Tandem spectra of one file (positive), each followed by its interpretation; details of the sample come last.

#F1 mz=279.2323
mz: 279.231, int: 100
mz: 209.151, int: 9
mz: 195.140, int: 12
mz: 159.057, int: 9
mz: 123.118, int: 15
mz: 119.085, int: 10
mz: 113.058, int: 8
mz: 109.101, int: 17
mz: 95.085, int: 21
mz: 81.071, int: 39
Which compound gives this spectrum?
Composition C18H31O2+; not identified further. Observed at 7.2 min.

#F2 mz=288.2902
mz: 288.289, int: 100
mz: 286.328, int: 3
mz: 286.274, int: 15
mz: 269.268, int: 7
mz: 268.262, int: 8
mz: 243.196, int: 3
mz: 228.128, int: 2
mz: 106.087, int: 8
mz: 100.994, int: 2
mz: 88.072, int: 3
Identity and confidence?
Composition C17H38NO2+; not identified further. Observed at 5.7 min.

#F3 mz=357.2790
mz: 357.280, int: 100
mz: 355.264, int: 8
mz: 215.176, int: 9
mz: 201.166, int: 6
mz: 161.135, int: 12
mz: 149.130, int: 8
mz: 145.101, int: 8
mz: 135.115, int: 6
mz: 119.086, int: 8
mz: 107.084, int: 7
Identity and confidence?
Composition C24H37O2+; not identified further. Observed at 6.3 min.

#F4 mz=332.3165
mz: 332.316, int: 100 precursor
mz: 315.308, int: 1
mz: 288.284, int: 2
mz: 285.299, int: 3
mz: 284.297, int: 24 C18H38NO+ (CH4O2 lost)
mz: 277.101, int: 2
mz: 270.282, int: 1
mz: 195.132, int: 1
mz: 149.053, int: 1
mz: 81.970, int: 1
Which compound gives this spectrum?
Tentative composition C19H42NO3+. Observed at 6.8 min.
Chance of each structure for C19H38O3 [M+NH4]+: 0.05 Methyl 12-hydroxyoctadecanoate, CCCCCCC(O)CCCCCCCCCCC(=O)OC; 0.04 methyl 13-hydroxyoctadecanoate, CCCCCC(O)CCCCCCCCCCCC(=O)OC; 0.03 methyl 10-hydroxyoctadecanoate, CCCCCCCCC(O)CCCCCCCCC(=O)OC; 0.03 methyl (9R)-9-hydroxyoctadecanoate, CCCCCCCCCC(O)CCCCCCCC(=O)OC; 0.85 something else

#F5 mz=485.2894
mz: 482.384, int: 3
mz: 468.276, int: 3
mz: 467.277, int: 9 C22H44O8P+ (H2O lost)
mz: 449.269, int: 14
mz: 315.278, int: 3
mz: 314.279, int: 23
mz: 313.275, int: 100 C19H37O3+
mz: 313.237, int: 5 C18H33O4+
mz: 155.008, int: 3
mz: 98.984, int: 4 H4O4P+
Annotation?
A weak lead: LPG 16:0, C22H45O9P, [M+H]+. This scan alone may not settle the call. Observed at 7.6 min.

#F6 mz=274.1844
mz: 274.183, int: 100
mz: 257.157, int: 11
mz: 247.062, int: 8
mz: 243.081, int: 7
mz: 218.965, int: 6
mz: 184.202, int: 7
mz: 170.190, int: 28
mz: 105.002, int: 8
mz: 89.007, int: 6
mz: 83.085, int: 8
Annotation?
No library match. No confident formula. Losses from the precursor: NH3 to 257.157. By mass alone: 170.190 C11H24N+. Observed at 5.6 min.

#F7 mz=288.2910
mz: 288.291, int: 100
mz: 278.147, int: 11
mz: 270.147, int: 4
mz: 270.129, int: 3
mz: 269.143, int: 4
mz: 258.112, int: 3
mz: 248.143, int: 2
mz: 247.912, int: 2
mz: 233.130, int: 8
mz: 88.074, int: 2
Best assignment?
Tentative composition C17H38NO2+. This scan alone may not settle the call. Observed at 5.3 min.

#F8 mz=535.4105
mz: 535.410, int: 100 precursor
mz: 533.396, int: 3
mz: 518.397, int: 4
mz: 517.399, int: 12 C31H53N2O4+ (H2O lost)
mz: 501.388, int: 4
mz: 500.391, int: 10
mz: 499.390, int: 25 C31H51N2O3+ (2 H2O lost)
mz: 481.375, int: 6 C28H51NO5+•
mz: 145.134, int: 31 C7H17N2O+
mz: 128.106, int: 6 C7H14NO+
What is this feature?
Likely formula C31H54N2O5 ([M+H]+, ion C31H55N2O5+). This scan alone may not settle the call. Observed at 4.5 min.
Chance of each structure for C31H54N2O5 [M+H]+: 0.09 CC(=O)NCCCCCNC(=O)CCC(C)C1CCC2C3C(O)C(O)C4CC(O)CCC4(C)C3CCC12C (in silico); 0.09 CC(CCC(=O)NCCCN1CCOCC1)C1CCC2C3C(O)CC4CC(O)CCC4(C)C3CC(O)C12C; 0.82 something else

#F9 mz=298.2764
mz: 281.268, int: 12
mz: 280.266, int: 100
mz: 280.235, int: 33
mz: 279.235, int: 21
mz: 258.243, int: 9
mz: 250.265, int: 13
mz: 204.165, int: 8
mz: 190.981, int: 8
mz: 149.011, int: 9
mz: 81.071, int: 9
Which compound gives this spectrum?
Tentative composition C18H36NO2+. This scan alone may not settle the call. Observed at 6.0 min.

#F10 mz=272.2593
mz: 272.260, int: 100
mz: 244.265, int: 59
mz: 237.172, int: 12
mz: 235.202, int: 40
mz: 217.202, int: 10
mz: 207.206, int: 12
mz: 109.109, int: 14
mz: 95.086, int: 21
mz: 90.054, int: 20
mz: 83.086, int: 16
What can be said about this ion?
Composition C16H34NO2+; not identified further. Observed at 7.6 min.

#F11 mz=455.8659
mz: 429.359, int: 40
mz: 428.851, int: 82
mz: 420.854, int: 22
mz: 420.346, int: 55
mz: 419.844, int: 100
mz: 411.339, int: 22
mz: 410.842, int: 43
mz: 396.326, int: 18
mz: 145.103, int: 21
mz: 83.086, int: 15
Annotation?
Tentative composition C14H6BrCl2NNaO6+. Much of the strong signal is not assigned to this ion. Observed at 5.8 min.

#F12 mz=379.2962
mz: 379.296, int: 100 precursor
mz: 362.280, int: 7
mz: 361.287, int: 53 C22H37N2O2+ (H2O lost)
mz: 359.257, int: 6
mz: 344.260, int: 10 C22H34NO2+ (H2O + NH3 lost)
mz: 341.248, int: 23
mz: 281.228, int: 7 C21H29+ (CH10N2O3 lost)
mz: 175.076, int: 6 C11H11O2+
mz: 171.118, int: 7 C13H15+
mz: 135.082, int: 7
Identity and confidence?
Tentative composition C22H39N2O3+. Observed at 4.7 min.

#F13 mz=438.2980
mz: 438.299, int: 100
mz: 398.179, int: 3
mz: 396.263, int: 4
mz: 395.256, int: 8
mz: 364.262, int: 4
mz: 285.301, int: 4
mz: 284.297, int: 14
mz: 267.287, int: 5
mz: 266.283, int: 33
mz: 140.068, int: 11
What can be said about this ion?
Composition C21H45NO6P+; not identified further. Observed at 7.4 min.

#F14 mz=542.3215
mz: 542.322, int: 100
mz: 540.320, int: 10
mz: 539.819, int: 25
mz: 539.316, int: 25
mz: 484.251, int: 19
mz: 483.248, int: 66 C23H41NaO7P+ (C3H9N lost)
mz: 184.074, int: 31
mz: 146.983, int: 8 C2H5NaO4P+
mz: 104.107, int: 47 C5H14NO+
mz: 86.096, int: 7 C5H12N+
Identity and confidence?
Likely the lipid LPC 18:2 (C26H50NO7P, [M+Na]+). Observed at 6.9 min.

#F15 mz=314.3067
mz: 314.304, int: 84 precursor
mz: 297.298, int: 22
mz: 296.297, int: 100 C19H38NO+ (H2O lost)
mz: 294.962, int: 8
mz: 257.234, int: 9
mz: 240.099, int: 18
mz: 165.960, int: 8
mz: 149.058, int: 8
mz: 126.097, int: 10
mz: 99.113, int: 8
What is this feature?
Likely formula C19H39NO2 ([M+H]+, ion C19H40NO2+). Observed at 7.0 min.

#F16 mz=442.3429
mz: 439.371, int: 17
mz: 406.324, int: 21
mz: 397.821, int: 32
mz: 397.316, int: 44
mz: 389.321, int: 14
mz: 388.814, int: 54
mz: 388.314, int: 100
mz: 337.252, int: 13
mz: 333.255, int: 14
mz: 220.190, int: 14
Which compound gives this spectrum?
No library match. No confident formula. Observed at 6.8 min.

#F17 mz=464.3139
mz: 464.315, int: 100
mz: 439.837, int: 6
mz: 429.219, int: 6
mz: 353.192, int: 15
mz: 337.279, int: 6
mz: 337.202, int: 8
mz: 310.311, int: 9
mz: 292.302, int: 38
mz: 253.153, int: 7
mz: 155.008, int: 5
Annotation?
Tentative composition C23H47NO6P+. Observed at 7.7 min.

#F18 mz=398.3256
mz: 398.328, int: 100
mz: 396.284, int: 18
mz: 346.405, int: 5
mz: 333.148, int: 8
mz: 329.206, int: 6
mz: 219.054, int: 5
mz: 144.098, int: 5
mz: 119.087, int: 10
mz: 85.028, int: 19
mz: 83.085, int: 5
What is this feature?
Tentative composition C23H44NO4+. This scan alone may not settle the call. Observed at 7.0 min.

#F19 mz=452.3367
mz: 452.336, int: 97 precursor
mz: 434.325, int: 60 C26H44NO4+ (H2O lost)
mz: 416.316, int: 100 C26H42NO3+ (2 H2O lost)
mz: 399.303, int: 37
mz: 398.304, int: 97 C26H40NO2+ (3 H2O lost)
mz: 337.249, int: 41
mz: 227.144, int: 20 C16H19O+
mz: 199.145, int: 22
mz: 159.120, int: 20
mz: 144.102, int: 25 C7H14NO2+
Annotation?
Likely formula C26H45NO5 ([M+H]+, ion C26H46NO5+). Observed at 4.5 min.
Chance of each structure for C26H45NO5 [M+H]+: 0.19 COC(=O)CCC(C)C1CCC2C3C(O)CC4CC(O)(CN)CCC4(C)C3CC(O)C12C; 0.07 CC(CCC(=O)OCCN)C1CCC2C3C(O)CC4CC(O)CCC4(C)C3CC(O)C12C; 0.07 CC(CCC(=O)O)C1CCC2C3C(O)CC4CC(OCCN)CCC4(C)C3CC(O)C12C; 0.04 CC(CCC(=O)NCCO)C1CCC2C3C(O)CC4CC(O)CCC4(C)C3CC(O)C12C (in silico); 0.63 something else

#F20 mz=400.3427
mz: 400.343, int: 100 precursor
mz: 342.273, int: 1
mz: 341.273, int: 4
mz: 239.239, int: 1
mz: 144.104, int: 2
mz: 86.031, int: 1
mz: 85.028, int: 18 C4H5O2+
What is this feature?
Composition C23H46NO4+; not identified further. This scan alone may not settle the call. Observed at 7.7 min.

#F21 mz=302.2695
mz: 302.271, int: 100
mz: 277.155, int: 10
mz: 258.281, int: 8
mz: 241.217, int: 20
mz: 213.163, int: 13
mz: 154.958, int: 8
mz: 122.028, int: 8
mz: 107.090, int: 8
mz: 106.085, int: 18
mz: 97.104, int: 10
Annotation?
Tentative composition C17H36NO3+. Observed at 6.5 min.

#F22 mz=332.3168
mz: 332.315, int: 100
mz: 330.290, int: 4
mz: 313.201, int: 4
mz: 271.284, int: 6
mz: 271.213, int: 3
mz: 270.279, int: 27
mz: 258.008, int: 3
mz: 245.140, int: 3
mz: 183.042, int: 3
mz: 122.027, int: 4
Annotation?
Tentative composition C19H42NO3+. Observed at 5.9 min.

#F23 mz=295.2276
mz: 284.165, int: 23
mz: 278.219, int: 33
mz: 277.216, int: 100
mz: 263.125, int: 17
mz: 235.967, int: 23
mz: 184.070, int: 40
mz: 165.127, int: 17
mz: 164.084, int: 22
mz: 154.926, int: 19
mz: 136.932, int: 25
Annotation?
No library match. No confident formula. Observed at 7.6 min.

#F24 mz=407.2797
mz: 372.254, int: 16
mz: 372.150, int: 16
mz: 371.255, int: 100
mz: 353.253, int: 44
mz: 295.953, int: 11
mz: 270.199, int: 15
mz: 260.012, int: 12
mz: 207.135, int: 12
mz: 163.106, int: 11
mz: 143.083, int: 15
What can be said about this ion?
Tentative composition C24H39O5+. Observed at 5.1 min.

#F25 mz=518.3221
mz: 518.322, int: 100 precursor
mz: 516.318, int: 6
mz: 515.813, int: 9
mz: 515.313, int: 23
mz: 459.249, int: 28 C21H41NaO7P+ (C3H9N lost)
mz: 313.275, int: 34 C19H37O3+
mz: 184.075, int: 29 C12H10NO+
mz: 146.983, int: 31
mz: 104.108, int: 10 C5H14NO+
mz: 86.096, int: 10 C5H12N+
Annotation?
Likely the lipid LPC 16:0 (C24H50NO7P, [M+Na]+). This scan alone may not settle the call. Observed at 7.0 min.

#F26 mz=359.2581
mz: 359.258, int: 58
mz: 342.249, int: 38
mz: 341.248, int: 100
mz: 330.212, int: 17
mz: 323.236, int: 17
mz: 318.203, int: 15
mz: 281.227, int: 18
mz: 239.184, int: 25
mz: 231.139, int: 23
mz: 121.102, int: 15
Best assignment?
Composition C23H35O3+; not identified further. Observed at 4.8 min.

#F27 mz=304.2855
mz: 304.286, int: 100 precursor
mz: 302.278, int: 1
mz: 286.277, int: 1
mz: 257.266, int: 3
mz: 256.263, int: 19 C16H34NO+ (CH4O2 lost)
mz: 242.249, int: 1
mz: 122.081, int: 3 C4H12NO3+
mz: 118.086, int: 2 C5H12NO2+
mz: 104.062, int: 1
mz: 88.078, int: 1
Annotation?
[M+H]+ of C17H37NO3; a weak lead is N,N-bis(2-hydroxyethyl)tridecan-1-amine oxide, CCCCCCCCCCCCC[N+]([O-])(CCO)CCO or something close to it. Likely class: Organonitrogen compounds. Observed at 5.9 min.
Chance of each structure for C17H37NO3 [M+H]+: 0.40 N,N-bis(2-hydroxyethyl)tridecan-1-amine oxide, CCCCCCCCCCCCC[N+]([O-])(CCO)CCO; 0.60 something else

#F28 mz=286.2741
mz: 286.276, int: 100 precursor
mz: 270.187, int: 4
mz: 269.269, int: 21
mz: 268.264, int: 82 C17H34NO+ (H2O lost)
mz: 246.239, int: 3
mz: 226.252, int: 3
mz: 214.854, int: 3
mz: 184.969, int: 4
mz: 148.113, int: 5
mz: 118.086, int: 4 C5H12NO2+
Annotation?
Likely formula C17H35NO2 ([M+H]+, ion C17H36NO2+). Observed at 5.9 min.

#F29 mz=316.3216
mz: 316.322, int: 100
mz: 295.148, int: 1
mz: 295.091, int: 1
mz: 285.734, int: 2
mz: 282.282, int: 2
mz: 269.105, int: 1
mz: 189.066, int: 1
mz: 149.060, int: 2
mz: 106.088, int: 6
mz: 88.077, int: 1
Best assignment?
Tentative composition C19H42NO2+. Observed at 6.3 min.

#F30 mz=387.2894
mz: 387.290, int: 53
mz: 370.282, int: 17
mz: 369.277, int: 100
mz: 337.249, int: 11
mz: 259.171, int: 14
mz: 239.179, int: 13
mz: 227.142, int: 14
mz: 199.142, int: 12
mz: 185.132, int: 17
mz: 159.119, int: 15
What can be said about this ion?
Composition C25H39O3+; not identified further. Observed at 6.3 min.

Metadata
Species: Mus musculus
Instrument: Bruker impact HD (Q-TOF)
Material: maternal small intestine
Time: embryonic day 17.5
Data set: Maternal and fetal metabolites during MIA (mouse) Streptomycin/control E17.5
